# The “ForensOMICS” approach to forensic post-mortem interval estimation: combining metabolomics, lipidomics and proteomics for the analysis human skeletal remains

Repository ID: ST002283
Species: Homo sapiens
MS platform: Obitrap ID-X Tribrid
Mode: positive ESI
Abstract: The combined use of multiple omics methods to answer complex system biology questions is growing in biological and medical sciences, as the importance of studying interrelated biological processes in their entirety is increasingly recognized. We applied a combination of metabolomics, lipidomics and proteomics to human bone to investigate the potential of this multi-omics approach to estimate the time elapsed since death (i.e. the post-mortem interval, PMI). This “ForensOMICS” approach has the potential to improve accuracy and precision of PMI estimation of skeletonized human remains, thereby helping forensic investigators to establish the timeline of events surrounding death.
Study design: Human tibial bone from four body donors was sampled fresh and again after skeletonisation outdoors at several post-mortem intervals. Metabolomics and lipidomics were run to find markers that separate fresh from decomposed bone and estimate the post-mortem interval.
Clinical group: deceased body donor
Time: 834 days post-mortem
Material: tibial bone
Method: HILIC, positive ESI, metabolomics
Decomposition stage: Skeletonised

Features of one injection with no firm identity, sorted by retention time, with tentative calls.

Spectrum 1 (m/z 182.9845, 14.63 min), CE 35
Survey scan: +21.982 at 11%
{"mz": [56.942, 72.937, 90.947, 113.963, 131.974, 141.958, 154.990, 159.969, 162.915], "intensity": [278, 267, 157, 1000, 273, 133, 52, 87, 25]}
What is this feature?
Likely inorganic or metal-containing ion.

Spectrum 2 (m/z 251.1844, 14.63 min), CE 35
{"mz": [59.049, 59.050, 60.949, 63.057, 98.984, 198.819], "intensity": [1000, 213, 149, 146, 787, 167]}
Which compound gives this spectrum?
Composition C12H27O5+; not identified further. This scan alone may not settle the call. Some main peaks are unassigned, so the spectrum may be mixed. The spectrum may be mixed.

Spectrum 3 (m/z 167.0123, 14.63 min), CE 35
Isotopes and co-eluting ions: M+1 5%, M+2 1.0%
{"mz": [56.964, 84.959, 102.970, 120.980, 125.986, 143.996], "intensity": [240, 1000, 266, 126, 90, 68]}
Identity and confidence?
Probably not a sample metabolite as such: calcium adduct ion, CaC5H7N2O2+.

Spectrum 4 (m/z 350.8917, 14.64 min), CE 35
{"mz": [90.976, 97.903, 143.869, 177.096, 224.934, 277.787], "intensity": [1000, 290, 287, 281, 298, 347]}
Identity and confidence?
Likely inorganic or metal-containing ion.

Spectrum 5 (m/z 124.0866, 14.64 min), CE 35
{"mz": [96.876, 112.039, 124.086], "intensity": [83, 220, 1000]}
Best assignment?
Tentative composition C6H10N3+. This scan alone may not settle the call. The spectrum may be mixed.

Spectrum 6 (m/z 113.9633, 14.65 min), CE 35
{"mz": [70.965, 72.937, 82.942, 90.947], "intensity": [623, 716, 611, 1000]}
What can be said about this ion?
Likely inorganic or metal-containing ion. The spectrum may be mixed.

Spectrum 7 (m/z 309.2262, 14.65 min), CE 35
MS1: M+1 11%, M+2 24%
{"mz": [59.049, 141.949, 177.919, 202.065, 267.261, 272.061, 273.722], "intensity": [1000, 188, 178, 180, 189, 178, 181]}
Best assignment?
Tentatively PPG (5), CC(O)COC(C)COC(C)COC(C)COC(C)CO or a related isomer (C15H32O6, [M+H]+). Some main peaks are unassigned, so the spectrum may be mixed.

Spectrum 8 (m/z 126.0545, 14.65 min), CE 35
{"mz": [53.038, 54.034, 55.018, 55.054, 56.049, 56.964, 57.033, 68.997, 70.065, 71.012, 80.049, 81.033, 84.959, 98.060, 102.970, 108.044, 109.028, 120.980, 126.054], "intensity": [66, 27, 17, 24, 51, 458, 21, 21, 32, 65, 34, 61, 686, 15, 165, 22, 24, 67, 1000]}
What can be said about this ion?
Composition C6H8NO2+; not identified further. Some main peaks are unassigned, so the spectrum may be mixed. The spectrum may be mixed.

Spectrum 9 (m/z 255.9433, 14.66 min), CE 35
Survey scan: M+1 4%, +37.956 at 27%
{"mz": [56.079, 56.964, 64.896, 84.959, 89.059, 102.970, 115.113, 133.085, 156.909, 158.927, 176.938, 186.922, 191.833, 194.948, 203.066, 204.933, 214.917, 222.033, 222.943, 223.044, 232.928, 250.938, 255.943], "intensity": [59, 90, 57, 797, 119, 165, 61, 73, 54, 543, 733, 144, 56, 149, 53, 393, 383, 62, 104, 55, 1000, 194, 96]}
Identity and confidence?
Likely inorganic or metal-containing ion.

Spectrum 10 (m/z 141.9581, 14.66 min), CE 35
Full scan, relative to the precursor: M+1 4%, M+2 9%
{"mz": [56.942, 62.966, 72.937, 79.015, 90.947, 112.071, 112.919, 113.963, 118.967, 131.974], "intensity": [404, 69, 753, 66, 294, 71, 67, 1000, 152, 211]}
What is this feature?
Likely inorganic or metal-containing ion.

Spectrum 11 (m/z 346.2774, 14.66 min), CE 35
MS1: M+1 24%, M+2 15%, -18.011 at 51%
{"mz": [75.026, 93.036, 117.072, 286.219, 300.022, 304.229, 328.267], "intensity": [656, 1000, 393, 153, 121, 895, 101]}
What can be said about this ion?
Mass differences fit H2O to 328.267, C3H6 to 304.229. Ranked ion formulas (unconfirmed): C19H40NO2S+ (85% of fragment height). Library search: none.

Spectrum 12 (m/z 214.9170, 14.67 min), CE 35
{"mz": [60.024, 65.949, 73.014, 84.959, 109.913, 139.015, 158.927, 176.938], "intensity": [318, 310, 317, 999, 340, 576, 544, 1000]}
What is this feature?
Likely inorganic or metal-containing ion.

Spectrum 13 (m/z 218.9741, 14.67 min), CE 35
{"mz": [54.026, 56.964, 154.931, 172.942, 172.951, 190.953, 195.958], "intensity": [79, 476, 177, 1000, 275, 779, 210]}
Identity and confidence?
Likely inorganic or metal-containing ion.

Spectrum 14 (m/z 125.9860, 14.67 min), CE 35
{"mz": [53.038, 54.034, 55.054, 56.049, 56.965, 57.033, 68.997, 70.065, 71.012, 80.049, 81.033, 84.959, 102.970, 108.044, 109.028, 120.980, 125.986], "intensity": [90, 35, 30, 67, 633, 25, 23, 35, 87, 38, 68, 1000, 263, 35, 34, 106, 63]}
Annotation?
Probably not a sample metabolite as such: calcium adduct ion, CaC3H4NO2+. The spectrum may be mixed.

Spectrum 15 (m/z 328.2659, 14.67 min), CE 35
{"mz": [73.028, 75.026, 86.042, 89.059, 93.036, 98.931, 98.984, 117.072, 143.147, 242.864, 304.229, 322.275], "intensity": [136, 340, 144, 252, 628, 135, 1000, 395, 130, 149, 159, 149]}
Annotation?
No formula scored well. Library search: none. The spectrum may be mixed.

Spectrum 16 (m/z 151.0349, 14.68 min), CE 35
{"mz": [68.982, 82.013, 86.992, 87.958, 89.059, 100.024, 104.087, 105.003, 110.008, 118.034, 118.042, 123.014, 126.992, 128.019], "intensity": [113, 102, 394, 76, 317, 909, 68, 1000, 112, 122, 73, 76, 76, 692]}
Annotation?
Probably not a sample metabolite as such: magnesium adduct ion, MgC5H7N2O2+. The spectrum may be mixed.

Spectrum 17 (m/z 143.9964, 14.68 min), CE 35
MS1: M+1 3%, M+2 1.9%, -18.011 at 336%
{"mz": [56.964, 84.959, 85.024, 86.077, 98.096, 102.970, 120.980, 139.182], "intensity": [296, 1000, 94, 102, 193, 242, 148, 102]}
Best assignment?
Likely inorganic or metal-containing ion.

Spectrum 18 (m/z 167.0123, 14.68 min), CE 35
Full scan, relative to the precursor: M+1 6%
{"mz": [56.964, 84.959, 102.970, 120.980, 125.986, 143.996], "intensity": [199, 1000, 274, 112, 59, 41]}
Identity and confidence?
Probably not a sample metabolite as such: calcium adduct ion, CaC5H7N2O2+.

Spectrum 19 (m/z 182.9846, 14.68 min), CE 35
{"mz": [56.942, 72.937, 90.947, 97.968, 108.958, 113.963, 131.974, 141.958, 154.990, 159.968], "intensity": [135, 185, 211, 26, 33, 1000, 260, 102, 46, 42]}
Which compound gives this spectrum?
Likely inorganic or metal-containing ion.
